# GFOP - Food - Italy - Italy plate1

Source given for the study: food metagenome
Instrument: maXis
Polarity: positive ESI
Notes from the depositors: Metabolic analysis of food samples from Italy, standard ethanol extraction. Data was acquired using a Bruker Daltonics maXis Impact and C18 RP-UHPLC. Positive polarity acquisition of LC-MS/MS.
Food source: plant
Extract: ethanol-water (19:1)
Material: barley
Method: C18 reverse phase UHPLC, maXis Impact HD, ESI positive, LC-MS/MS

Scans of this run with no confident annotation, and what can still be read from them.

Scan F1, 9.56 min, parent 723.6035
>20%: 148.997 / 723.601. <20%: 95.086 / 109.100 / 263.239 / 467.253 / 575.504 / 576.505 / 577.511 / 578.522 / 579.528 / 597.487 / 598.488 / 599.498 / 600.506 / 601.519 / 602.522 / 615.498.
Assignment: Tentative composition C44H80N2NaO4+. This ion alone may not settle the call.

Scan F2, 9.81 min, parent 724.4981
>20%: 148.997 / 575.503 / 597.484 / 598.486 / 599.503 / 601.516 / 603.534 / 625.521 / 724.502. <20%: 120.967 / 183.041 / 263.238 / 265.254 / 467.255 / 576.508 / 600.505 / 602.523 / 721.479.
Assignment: Tentative composition C41H72O8P+. The selected precursor is its M+1 isotope peak. Estimated probability 0.71.

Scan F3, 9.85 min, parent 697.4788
>20%: 575.505 [C37H67O4+] / 576.507 / 603.536. <20%: 95.087 / 123.117 [C9H15+] / 155.011 [C3H8O5P+] / 183.042 [C5H12O5P+] / 239.238 [C16H31O+] / 263.237 [C18H31O+] / 265.252 [C18H33O+] / 313.271 / 337.277 / 339.290 [C21H39O3+] / 573.486 [C37H65O4+] / 577.521 [C37H69O4+] / 599.504 [C39H67O4+] / 600.508 / 601.521 [C39H69O4+].
Assignment: Likely formula C39H69O8P ([M+H]+, ion C39H70O8P+). Class: Glycerophospholipids. A better scan would help confirm this. Estimated probability 0.82.

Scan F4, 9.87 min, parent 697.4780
>20%: 575.504 [C37H67O4+] / 603.534. <20%: 109.101 [C8H13+] / 135.117 [C10H15+] / 155.009 / 263.238 [C18H31O+] / 265.252 [C18H33O+] / 313.271 / 337.272 / 573.491 [C37H65O4+] / 576.508 / 577.522 [C37H69O4+] / 597.490 [C39H65O4+] / 599.504 [C39H67O4+] / 600.508 / 601.520 [C39H69O4+] / 604.539 / 697.481.
Assignment: Likely formula C39H69O8P ([M+H]+, ion C39H70O8P+). Class: Glycerophospholipids. A better scan would help confirm this. Estimated probability 0.80.

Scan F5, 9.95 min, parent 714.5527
>20%: 262.252 [C18H32N+] / 575.501 [C37H67O4+] / 577.518 [C37H69O4+] / 578.524. <20%: 95.085 [C7H11+] / 137.131 / 148.997 / 263.255 / 265.250 / 280.262 [C18H34NO+] / 308.292 / 313.269 / 337.272 [C21H37O3+] / 339.288 [C21H39O3+] / 516.476 [C34H62NO2+] / 576.504 / 589.519 [C38H69O4+] / 603.531.
Assignment: Likely formula C40H75NO9 ([M+H]+, ion C40H76NO9+). Class: Sphingolipids. A better scan would help confirm this. Estimated probability 0.87.

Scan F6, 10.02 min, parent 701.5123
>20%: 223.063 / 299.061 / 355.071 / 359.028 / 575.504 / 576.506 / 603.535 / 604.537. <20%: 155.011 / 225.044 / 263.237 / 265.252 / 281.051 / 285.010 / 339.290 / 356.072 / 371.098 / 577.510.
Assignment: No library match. No confident formula. Neutral losses: H3PO4 to 603.535.

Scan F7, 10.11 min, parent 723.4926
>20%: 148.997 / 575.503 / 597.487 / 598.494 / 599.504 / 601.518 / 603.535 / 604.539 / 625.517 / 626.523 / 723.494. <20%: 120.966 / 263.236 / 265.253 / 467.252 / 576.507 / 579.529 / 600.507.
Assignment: Tentative composition C41H72O8P+. A better scan would help confirm this.

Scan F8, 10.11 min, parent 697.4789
>20%: 575.503 [C35H68NaO4+] / 576.508 / 577.519 [C35H70NaO4+] / 599.502 [C37H68NaO4+] / 603.534. <20%: 120.966 / 123.117 [C9H15+] / 155.010 / 239.239 / 263.237 [C18H31O+] / 265.252 / 313.276 / 339.290 [C21H39O3+] / 578.525 / 600.508 / 601.517 [C37H70NaO4+] / 604.539 / 697.476.
Assignment: Tentative composition C37H71NaO8P+. Estimated probability 0.59.

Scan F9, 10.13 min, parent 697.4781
>20%: 575.504 [C35H68NaO4+] / 577.519 [C35H70NaO4+] / 599.500 [C37H68NaO4+] / 603.534 / 604.538. <20%: 95.086 [C7H11+] / 109.101 [C8H13+] / 135.117 [C10H15+] / 239.235 / 263.238 [C18H31O+] / 265.253 [C18H33O+] / 313.273 [C19H37O3+] / 339.291 [C21H39O3+] / 576.508 / 578.524 / 600.506 / 601.515 [C37H70NaO4+] / 697.478 [precursor].
Assignment: Tentative composition C37H71NaO8P+. Estimated probability 0.59.

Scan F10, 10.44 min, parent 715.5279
>20%: 575.503 [C37H67O4+] / 576.506 / 577.518 [C37H69O4+] / 578.523 / 589.517 [C38H69O4+] / 590.522 / 603.532 [C39H71O4+]. <20%: 83.086 [C6H11+] / 109.101 [C8H13+] / 151.151 / 183.043 [C5H12O5P+] / 253.246 / 263.236 [C18H31O+] / 313.273 [C19H37O3+] / 327.290 [C20H39O3+] / 337.278 / 591.526 / 604.532.
Assignment: [M+H]+ of C40H75O8P; a weak lead is CCCCCC=CCC=CCCCCCCCC(=O)OC(COC(=O)CCCCCCCCCCCCCCCC)COP(=O)(O)OCC or something close to it. Class: Glycerophospholipids. Estimated probability 0.63.
Chance of each structure for C40H75O8P [M+H]+: CCCCCC=CCC=CCCCCCCCC(=O)OC(COC(=O)CCCCCCCCCCCCCCCC)COP(=O)(O)OCC 0.63 | CCCCCCC=CCC=CCCCCCCCC(=O)OC(COC(=O)CCCCCCCCCCCCCCC)COP(=O)(O)OCC 0.07 | CCCC=CCCCCCCCC(=O)OCC(COP(=O)(O)OCC)OC(=O)CCCCCCCCCCCC=CCCCCCCCC 0.03 | none of these 0.27

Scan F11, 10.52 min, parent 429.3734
>20%: 165.090 [C10H13O2+] / 177.090 / 205.122 [C13H17O2+] / 429.373 [precursor]. <20%: 109.099 / 137.096 [C9H13O+] / 149.095 / 159.114 / 163.111 [C11H15O+] / 166.092 / 177.128 [C12H17O+] / 187.114 / 191.107 [C12H15O2+] / 201.128 [C14H17O+] / 219.138 [C14H19O2+] / 233.150 / 261.192 / 275.202 [C18H27O2+].
Assignment: Likely formula C29H48O2 ([M+H]+, ion C29H49O2+). Class: Prenol lipids. Estimated probability 0.72.
Chance of each structure for C29H48O2 [M+H]+: C=C(C)CCCC(C)CCCC(C)CCCC1(C)CCc2c(C)c(O)c(C)c(C)c2O1 0.30 | C=C(C)C(CCC(C)CCCC(C)C)CCC1(C)CCc2c(C)c(O)c(C)c(C)c2O1 0.03 | none of these 0.67

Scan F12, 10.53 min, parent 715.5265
>20%: 575.503 [C37H67O4+] / 577.523 / 589.519 [C38H69O4+] / 590.521 / 603.534 [C39H71O4+]. <20%: 109.099 / 123.119 / 155.011 [C3H8O5P+] / 183.043 [C12H7O2+] / 253.254 [C17H33O+] / 263.235 / 265.258 / 308.294 / 313.274 [C19H37O3+] / 327.290 [C20H39O3+] / 576.512 [C37H68O4+•] / 578.520 / 591.524.
Assignment: [M+H]+ of C40H75O8P; a weak lead is CCCCCC=CCC=CCCCCCCCC(=O)OC(COC(=O)CCCCCCCCCCCCCCCC)COP(=O)(O)OCC or something close to it. Class: Glycerophospholipids. Estimated probability 0.63.
Chance of each structure for C40H75O8P [M+H]+: CCCCCC=CCC=CCCCCCCCC(=O)OC(COC(=O)CCCCCCCCCCCCCCCC)COP(=O)(O)OCC 0.63 | CCCCCCC=CCC=CCCCCCCCC(=O)OC(COC(=O)CCCCCCCCCCCCCCC)COP(=O)(O)OCC 0.07 | CCCC=CCCCCCCCC(=O)OCC(COP(=O)(O)OCC)OC(=O)CCCCCCCCCCCC=CCCCCCCCC 0.03 | none of these 0.27

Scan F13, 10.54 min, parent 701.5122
>20%: 575.504 [C37H67O4+] / 576.507 / 603.534 [C39H71O4+]. <20%: 95.086 [C7H11+] / 109.101 [C8H13+] / 123.116 / 135.115 / 155.010 [C3H8O5P+] / 183.042 [C5H12O5P+] / 239.237 [C16H31O+] / 263.236 [C18H31O+] / 265.253 [C18H33O+] / 313.275 [C19H37O3+] / 337.274 [C21H37O3+] / 339.290 [C21H39O3+] / 577.508 / 604.539 / 605.544.
Assignment: [M+H]+ of C39H73O8P; a weak lead is CCCCCC=CCC=CCCCCCCCC(=O)OCC(COP(=O)(O)OCC)OC(=O)CCCCCCCCCCCCCCC or something close to it. Class: Glycerophospholipids. Estimated probability 0.53.
Chance of each structure for C39H73O8P [M+H]+: 1-palmitoyl-2-linoleoyl-glycero-3-phosphoethanol, CCCCCC=CCC=CCCCCCCCC(=O)OC(COC(=O)CCCCCCCCCCCCCCC)COP(=O)(O)OCC 0.30 | CCCCCC=CCC=CCCCCCCCC(=O)OCC(COP(=O)(O)OCC)OC(=O)CCCCCCCCCCCCCCC 0.14 | CCCCCC=CCC=CCCCCCCCCCC(=O)OC(COC(=O)CCCCCCCCCCCCC)COP(=O)(O)OCC 0.04 | CCCCCCCC=CCCCCCCCC(=O)OCC(COP(=O)(O)OCC)OC(=O)CCCCCCCC=CCCCCCCC 0.03 | none of these 0.49

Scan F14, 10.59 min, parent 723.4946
>20%: 148.997 [C2H7NaO4P+] / 575.503 / 597.487 / 598.490 / 601.518 [C37H70NaO4+] / 723.495 [precursor]. <20%: 95.086 [C7H11+] / 120.966 / 167.008 [C2H9NaO5P+] / 239.238 / 263.236 / 467.256 [C23H41NaO6P+] / 576.507 / 599.495 / 603.537 / 604.542 / 625.518 [C39H70NaO4+] / 626.522.
Assignment: [M+Na]+ of C39H73O8P; a weak lead is CCCCCC=CCC=CCCCCCCCC(=O)OCC(COP(=O)(O)OCC)OC(=O)CCCCCCCCCCCCCCC or something close to it. Class: Glycerophospholipids. Estimated probability 0.52.
Chance of each structure for C39H73O8P [M+Na]+: 1-palmitoyl-2-linoleoyl-glycero-3-phosphoethanol, CCCCCC=CCC=CCCCCCCCC(=O)OC(COC(=O)CCCCCCCCCCCCCCC)COP(=O)(O)OCC 0.30 | CCCCCC=CCC=CCCCCCCCC(=O)OCC(COP(=O)(O)OCC)OC(=O)CCCCCCCCCCCCCCC 0.20 | CCCCCC=CCC=CCCCCCCCC(=O)OC(COC(=O)C(C)CCCCCCCCCCCCC)COP(=O)(O)OCC 0.04 | none of these 0.46

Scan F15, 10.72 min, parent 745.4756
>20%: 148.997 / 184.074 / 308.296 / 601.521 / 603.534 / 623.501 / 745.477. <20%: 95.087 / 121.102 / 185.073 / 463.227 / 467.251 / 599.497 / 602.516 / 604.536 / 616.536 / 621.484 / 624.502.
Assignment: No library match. No confident formula. Small ions: 121.102 C9H13+.
